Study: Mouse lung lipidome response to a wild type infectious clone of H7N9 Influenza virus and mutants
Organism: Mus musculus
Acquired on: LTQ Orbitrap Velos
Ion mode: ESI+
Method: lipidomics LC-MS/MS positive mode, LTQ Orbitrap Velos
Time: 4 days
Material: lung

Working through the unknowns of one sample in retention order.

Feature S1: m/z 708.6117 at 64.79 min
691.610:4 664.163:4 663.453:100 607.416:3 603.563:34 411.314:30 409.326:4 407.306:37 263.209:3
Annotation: Ion formula C43H82NO6+; adduct and structure open. A better scan would help confirm this.

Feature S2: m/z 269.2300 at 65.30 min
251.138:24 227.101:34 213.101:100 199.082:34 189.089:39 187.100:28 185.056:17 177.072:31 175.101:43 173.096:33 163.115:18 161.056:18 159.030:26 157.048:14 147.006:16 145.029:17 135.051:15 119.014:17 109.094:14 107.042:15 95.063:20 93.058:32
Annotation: Unassigned.

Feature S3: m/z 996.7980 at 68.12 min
979.854:100 979.130:17 978.278:7 961.929:7 933.929:5 908.151:4 699.666:8[C47H87O3+] 698.671:9 677.682:4[C45H89O3+] 676.621:6[C43H82NO4+] 675.579:33[C42H77NO5+•] 674.625:26[C47H80NO+] 673.683:9[C46H89O2+] 652.491:5[C41H66NO5+] 651.577:59 650.584:58 649.598:36 648.544:15 647.637:6 388.345:4 337.160:4[C25H21O+] 312.346:4
Annotation: Ion formula probably C65H106NO6+.

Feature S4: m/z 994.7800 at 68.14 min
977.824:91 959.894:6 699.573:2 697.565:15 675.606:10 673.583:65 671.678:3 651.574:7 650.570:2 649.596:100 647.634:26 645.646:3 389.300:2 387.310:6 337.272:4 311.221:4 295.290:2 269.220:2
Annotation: Ion formula probably C65H104NO6+. A better scan would help confirm this.

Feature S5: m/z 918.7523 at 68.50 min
901.798:100 901.122:3 883.790:10 647.504:3 645.521:31 623.525:37[C38H71O6+] 621.585:4 601.632:4 599.525:56[C36H71O6+] 597.510:50[C36H69O6+] 595.579:3 575.553:9[C42H71+] 574.486:2 573.502:91[C41H65O+] 571.555:4 313.251:26 311.169:9 293.261:5 285.198:4 269.248:3 267.141:3
Annotation: Ion formula probably C59H100NO6+. Class: Glycerolipids.

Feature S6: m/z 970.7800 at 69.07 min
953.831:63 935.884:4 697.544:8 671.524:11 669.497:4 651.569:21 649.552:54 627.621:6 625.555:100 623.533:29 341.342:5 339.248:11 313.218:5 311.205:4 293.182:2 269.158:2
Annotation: Ion formula probably C63H104NO6+.

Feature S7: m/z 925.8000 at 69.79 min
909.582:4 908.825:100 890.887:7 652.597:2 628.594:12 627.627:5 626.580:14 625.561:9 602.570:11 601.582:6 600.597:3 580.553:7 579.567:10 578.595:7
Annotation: Ion formula probably C59H106NO6+. The selected precursor is its M+1 isotope peak.

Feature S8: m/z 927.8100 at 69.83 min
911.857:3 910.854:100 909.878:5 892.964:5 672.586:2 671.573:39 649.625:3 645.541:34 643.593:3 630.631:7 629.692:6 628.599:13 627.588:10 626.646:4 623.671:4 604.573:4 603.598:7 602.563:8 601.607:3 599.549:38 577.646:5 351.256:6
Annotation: Ion formula probably C58H107N2O6+. This ion alone may not settle the call.

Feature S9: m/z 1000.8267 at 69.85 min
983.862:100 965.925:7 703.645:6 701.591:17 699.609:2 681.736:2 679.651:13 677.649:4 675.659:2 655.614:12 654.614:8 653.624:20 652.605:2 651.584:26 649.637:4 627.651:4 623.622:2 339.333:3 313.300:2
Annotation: Ion formula C65H110NO6+; adduct and structure open. A better scan would help confirm this. Much of the strong signal is not assigned to this ion.

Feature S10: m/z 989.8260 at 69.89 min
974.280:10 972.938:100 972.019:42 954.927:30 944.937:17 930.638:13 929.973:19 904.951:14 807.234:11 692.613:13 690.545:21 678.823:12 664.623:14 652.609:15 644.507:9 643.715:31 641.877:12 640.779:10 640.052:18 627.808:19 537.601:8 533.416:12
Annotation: Ion formula probably C63H109N2O6+. This ion alone may not settle the call.

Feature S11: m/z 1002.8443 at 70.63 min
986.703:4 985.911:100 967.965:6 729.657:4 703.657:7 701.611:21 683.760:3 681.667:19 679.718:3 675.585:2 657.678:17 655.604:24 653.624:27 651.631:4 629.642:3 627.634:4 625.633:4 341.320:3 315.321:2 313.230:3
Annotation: Ion formula probably C65H112NO6+.

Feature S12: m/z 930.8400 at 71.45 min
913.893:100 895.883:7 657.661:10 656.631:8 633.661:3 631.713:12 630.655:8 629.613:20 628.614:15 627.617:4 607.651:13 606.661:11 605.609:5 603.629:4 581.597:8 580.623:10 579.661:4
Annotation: Ion formula probably C59H110NO6+. The selected precursor is its M+2 isotope peak.

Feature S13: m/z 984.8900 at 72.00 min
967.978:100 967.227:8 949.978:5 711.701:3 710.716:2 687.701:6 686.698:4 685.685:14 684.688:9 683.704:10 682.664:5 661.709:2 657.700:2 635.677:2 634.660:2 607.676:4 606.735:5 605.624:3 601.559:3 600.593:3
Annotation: Ion formula probably C63H118NO6+. Much of the strong signal is not assigned to this ion.

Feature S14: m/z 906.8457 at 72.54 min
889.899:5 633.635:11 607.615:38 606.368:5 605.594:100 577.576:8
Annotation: Ion formula C57H112NO6+; adduct and structure open. A better scan would help confirm this.

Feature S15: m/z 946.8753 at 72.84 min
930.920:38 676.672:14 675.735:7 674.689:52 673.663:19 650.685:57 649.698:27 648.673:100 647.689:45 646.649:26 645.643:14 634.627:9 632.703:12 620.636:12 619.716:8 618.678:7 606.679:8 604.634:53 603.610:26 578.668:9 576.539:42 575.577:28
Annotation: Ion formula probably C60H116NO6+.
